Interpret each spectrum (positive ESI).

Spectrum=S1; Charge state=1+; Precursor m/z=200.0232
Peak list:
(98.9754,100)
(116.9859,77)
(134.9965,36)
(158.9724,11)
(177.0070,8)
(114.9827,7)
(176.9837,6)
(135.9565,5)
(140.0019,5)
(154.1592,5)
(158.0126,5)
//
Reads as inorganic or metal-containing ion. Retention 36 s.

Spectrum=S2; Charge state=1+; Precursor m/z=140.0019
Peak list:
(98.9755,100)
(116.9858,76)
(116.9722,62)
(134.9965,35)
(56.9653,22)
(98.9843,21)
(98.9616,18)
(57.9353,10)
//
Reads as inorganic or metal-containing ion. Retention 36 s.

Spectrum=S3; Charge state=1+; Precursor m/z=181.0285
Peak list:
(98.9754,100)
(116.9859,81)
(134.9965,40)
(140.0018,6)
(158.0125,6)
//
Reads as inorganic or metal-containing ion. Retention 36 s.

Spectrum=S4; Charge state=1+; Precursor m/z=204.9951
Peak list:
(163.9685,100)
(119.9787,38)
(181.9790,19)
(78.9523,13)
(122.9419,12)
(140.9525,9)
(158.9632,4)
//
Reads as inorganic or metal-containing ion. Retention 36 s.

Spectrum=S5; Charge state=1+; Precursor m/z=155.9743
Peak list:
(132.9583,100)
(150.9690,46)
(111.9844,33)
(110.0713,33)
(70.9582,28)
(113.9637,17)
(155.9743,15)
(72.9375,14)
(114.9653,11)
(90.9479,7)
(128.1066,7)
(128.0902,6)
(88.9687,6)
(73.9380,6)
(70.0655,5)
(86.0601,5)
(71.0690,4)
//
Reads as inorganic or metal-containing ion. Retention 37 s.

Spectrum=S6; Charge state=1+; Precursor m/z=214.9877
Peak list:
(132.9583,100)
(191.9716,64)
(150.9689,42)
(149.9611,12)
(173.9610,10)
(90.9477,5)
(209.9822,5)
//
Reads as inorganic or metal-containing ion. Retention 37 s.

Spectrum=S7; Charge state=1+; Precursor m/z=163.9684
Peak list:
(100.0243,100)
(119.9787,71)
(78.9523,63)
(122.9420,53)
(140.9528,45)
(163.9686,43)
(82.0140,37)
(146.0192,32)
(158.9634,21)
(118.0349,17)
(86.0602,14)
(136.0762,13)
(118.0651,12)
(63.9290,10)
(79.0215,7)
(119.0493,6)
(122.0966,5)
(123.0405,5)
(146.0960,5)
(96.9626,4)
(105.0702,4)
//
Reads as inorganic or metal-containing ion. Retention 37 s.

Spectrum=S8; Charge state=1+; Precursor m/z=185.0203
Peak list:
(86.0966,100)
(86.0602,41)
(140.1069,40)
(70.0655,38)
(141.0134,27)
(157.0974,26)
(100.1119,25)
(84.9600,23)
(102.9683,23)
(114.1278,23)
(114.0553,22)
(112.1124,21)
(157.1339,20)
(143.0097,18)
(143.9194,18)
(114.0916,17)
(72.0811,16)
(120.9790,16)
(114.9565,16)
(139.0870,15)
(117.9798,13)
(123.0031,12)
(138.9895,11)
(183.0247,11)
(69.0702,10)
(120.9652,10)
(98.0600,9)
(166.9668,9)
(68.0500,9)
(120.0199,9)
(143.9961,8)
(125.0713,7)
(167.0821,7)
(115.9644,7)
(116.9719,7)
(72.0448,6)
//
Precursor loses C2H2O to 143.0097. No confident formula. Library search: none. Retention 37 s.

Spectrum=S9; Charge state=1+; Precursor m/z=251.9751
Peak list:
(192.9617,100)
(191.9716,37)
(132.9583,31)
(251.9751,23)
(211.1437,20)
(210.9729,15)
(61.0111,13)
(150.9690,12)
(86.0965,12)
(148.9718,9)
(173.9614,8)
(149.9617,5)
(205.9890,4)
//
Reads as inorganic or metal-containing ion. Retention 38 s.

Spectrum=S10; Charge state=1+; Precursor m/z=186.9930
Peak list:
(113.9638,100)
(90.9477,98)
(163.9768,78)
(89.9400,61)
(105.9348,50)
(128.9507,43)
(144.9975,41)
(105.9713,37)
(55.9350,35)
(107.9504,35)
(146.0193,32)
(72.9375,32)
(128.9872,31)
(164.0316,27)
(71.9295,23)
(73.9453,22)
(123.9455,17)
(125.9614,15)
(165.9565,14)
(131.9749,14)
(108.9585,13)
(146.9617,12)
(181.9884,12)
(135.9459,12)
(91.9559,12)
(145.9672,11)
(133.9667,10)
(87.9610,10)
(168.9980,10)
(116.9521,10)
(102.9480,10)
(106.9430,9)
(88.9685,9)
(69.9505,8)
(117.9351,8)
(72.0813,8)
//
Reads as inorganic or metal-containing ion. Retention 43 s.

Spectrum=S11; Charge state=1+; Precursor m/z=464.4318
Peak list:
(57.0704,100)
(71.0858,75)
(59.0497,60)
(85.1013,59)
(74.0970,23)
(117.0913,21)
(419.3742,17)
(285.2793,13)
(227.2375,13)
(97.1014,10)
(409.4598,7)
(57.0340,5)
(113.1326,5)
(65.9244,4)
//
Best ion formula, uncertain: C26H58NO5+. Likely class: Organooxygen compounds. Retention 739 s.
Peak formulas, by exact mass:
419.3742 C24H51O5+
227.2375 C15H31O+
117.0913 C6H13O2+
113.1326 C8H17+
97.1014 C7H13+
85.1013 C6H13+
71.0858 C5H11+
59.0497 C3H7O+
57.0704 C4H9+
57.0340 C3H5O+

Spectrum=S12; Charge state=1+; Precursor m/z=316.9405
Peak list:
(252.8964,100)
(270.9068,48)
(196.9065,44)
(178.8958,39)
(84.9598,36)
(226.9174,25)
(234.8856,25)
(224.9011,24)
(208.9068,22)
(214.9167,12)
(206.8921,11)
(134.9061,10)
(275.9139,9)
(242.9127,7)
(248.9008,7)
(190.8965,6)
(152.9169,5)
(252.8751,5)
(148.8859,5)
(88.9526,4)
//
Reads as inorganic or metal-containing ion. Retention 842 s.

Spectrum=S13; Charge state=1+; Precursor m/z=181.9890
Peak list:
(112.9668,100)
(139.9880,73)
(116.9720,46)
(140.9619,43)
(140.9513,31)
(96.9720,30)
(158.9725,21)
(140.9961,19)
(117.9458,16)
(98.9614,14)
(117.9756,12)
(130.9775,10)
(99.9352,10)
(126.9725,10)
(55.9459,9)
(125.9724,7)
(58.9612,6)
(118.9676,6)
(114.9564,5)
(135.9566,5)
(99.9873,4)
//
Reads as inorganic or metal-containing ion. Retention 845 s.

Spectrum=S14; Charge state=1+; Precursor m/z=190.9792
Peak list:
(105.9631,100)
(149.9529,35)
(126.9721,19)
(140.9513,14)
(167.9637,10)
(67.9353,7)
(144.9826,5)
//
Reads as inorganic or metal-containing ion. Retention 846 s.

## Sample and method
Acquired on: Q Exactive
Study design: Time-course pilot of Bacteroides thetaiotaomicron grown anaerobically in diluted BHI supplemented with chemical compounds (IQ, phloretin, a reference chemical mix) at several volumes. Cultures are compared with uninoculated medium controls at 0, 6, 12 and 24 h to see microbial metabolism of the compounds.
Run type: blank
Method: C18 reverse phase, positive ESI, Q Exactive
Data set: Bacteroides thetaiotaomicron
